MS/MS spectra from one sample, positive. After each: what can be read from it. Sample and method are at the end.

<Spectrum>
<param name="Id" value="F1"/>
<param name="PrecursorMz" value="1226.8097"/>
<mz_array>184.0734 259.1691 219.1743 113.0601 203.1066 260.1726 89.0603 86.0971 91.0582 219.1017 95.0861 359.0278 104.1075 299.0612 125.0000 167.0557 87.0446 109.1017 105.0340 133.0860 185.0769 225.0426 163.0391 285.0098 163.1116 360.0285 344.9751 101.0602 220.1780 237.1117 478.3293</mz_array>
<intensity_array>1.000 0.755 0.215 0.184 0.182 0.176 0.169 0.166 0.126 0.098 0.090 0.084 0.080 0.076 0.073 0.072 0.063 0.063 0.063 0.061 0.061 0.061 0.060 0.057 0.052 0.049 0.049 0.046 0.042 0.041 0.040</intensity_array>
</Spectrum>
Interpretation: Fragments with one fitting formula: 104.1075 C5H14NO+, 89.0603 C4H9O2+, 87.0446 C4H7O2+, 86.0971 C5H12N+. No confident formula. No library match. Retention time: 53.3 min.

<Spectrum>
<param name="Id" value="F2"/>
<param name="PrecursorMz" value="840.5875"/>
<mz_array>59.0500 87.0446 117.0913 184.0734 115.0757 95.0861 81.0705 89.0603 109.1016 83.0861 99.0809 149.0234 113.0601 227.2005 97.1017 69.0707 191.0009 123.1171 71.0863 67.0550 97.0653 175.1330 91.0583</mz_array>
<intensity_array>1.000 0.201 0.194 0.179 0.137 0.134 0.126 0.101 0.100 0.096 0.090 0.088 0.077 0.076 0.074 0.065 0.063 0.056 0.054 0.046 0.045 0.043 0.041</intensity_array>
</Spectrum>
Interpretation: Fragments with one fitting formula: 97.1017 C7H13+, 89.0603 C4H9O2+, 87.0446 C4H7O2+, 83.0861 C6H11+, 81.0705 C6H9+, 71.0863 C5H11+, 69.0707 C5H9+, 59.0500 C3H7O+. No confident formula. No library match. Retention time: 53.4 min.

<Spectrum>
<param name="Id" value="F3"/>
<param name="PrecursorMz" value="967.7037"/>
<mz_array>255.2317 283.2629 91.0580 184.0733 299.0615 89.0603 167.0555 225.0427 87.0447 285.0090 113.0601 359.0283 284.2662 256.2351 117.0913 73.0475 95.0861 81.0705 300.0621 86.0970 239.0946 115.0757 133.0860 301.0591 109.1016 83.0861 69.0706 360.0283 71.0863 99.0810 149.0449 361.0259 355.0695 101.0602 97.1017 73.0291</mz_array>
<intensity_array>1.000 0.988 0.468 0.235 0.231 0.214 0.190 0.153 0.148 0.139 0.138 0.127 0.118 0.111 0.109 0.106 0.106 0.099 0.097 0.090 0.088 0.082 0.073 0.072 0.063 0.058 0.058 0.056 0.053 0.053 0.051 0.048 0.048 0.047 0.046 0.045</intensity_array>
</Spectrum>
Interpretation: Fragments with one fitting formula: 89.0603 C4H9O2+, 87.0447 C4H7O2+, 86.0970 C5H12N+, 83.0861 C6H11+, 81.0705 C6H9+, 71.0863 C5H11+, 69.0706 C5H9+. No confident formula. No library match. Retention time: 53.4 min.

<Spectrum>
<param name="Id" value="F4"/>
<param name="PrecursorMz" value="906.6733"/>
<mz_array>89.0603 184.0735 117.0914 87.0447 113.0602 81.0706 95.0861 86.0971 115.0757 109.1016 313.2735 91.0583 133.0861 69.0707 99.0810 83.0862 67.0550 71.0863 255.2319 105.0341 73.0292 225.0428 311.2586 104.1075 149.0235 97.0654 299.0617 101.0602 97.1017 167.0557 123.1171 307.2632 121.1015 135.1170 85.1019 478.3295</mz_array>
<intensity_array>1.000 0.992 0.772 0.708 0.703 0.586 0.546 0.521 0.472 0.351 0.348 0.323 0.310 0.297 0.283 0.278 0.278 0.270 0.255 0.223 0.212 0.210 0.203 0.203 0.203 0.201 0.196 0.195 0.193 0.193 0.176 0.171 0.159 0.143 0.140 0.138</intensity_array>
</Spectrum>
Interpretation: Fragments with one fitting formula: 104.1075 C5H14NO+, 97.1017 C7H13+, 89.0603 C4H9O2+, 87.0447 C4H7O2+, 86.0971 C5H12N+, 85.1019 C6H13+, 83.0862 C6H11+, 81.0706 C6H9+, 73.0292 C3H5O2+, 71.0863 C5H11+, 69.0707 C5H9+, 67.0550 C5H7+. No confident formula. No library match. Retention time: 53.3 min.

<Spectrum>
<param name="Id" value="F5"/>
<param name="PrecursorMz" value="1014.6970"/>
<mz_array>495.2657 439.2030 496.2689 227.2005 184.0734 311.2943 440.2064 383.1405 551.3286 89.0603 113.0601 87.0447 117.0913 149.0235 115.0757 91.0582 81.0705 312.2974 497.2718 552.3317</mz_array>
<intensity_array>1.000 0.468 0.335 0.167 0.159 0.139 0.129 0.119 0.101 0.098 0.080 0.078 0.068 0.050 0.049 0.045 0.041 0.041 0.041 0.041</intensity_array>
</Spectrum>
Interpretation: Fragments with one fitting formula: 89.0603 C4H9O2+, 87.0447 C4H7O2+. No confident formula. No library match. Retention time: 53.4 min.

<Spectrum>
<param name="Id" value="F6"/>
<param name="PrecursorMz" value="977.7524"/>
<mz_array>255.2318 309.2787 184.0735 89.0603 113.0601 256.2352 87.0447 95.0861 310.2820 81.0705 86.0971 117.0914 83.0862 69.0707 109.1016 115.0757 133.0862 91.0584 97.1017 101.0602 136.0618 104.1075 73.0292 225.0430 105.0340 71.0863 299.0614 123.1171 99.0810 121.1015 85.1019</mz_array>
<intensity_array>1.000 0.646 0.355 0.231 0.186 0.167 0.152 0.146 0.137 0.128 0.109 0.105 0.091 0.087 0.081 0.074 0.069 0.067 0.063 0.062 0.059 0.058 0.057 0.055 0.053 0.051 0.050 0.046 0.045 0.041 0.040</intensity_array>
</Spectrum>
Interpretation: Fragments with one fitting formula: 104.1075 C5H14NO+, 97.1017 C7H13+, 89.0603 C4H9O2+, 87.0447 C4H7O2+, 86.0971 C5H12N+, 83.0862 C6H11+, 81.0705 C6H9+, 73.0292 C3H5O2+, 71.0863 C5H11+, 69.0707 C5H9+. No confident formula. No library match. Retention time: 53.3 min.

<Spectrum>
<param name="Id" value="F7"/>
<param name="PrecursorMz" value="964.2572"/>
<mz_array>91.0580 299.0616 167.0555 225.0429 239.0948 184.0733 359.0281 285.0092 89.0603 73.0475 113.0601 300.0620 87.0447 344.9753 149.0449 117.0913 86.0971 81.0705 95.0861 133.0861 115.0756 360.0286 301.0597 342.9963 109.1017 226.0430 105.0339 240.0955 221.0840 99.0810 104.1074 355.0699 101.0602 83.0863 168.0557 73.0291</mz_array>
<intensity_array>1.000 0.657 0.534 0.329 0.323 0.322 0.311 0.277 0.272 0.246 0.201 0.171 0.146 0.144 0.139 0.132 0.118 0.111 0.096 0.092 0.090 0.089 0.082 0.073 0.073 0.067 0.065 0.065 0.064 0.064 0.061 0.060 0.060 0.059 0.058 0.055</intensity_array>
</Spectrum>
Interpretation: Reads as siloxane background ion. Retention time: 53.3 min.

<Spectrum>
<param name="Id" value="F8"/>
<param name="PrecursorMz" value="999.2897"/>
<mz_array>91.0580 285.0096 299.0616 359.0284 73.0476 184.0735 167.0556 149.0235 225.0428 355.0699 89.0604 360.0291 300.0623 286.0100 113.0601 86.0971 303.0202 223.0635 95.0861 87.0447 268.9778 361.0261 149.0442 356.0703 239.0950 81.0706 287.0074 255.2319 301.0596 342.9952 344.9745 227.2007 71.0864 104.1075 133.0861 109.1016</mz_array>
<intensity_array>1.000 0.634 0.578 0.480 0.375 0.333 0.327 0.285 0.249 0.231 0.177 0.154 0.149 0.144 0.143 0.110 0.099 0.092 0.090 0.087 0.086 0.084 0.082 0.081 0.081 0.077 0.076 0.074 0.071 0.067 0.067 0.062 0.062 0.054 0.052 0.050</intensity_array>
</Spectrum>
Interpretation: Reads as siloxane background ion. Retention time: 53.3 min.

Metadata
Source: Theonella swinhoei
Instrument: Q Exactive
Sample: strain: yellow chemotype
Study: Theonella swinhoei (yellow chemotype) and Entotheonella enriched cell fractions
